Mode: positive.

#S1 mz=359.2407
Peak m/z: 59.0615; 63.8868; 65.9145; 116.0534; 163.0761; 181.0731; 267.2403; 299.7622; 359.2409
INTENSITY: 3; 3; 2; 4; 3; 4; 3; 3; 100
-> Composition C17H36NaO6+; not identified further. This ion alone may not settle the call. Observed at 2.3 min.

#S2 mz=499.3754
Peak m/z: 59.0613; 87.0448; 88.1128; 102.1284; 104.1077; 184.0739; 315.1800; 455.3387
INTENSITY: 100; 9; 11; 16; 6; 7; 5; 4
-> Tentative composition C27H51N2O6+. This ion alone may not settle the call. Observed at 1.7 min.
Assigned peaks: m/z 59.0613 C2H7N2+ | m/z 87.0448 C4H7O2+ | m/z 88.1128 C5H14N+ | m/z 102.1284 C6H16N+ | m/z 104.1077 C5H14NO+ | m/z 455.3387 C26H47O6+ (loss of CH4N2)

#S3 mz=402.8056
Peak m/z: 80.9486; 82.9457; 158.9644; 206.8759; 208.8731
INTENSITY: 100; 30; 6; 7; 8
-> Likely inorganic or metal-containing ion. Observed at 0.8 min.

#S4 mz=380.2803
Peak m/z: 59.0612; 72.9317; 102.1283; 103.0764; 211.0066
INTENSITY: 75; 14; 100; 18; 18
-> Tentative composition C22H38NO4+. Observed at 10.4 min.
Assigned peaks: m/z 102.1283 C6H16N+ | m/z 103.0764 C5H11O2+

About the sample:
Species: Homo sapiens
This injection: extract: chloroform/methanol (2:1); material: plasma; method: positive mode (ESI+)
Data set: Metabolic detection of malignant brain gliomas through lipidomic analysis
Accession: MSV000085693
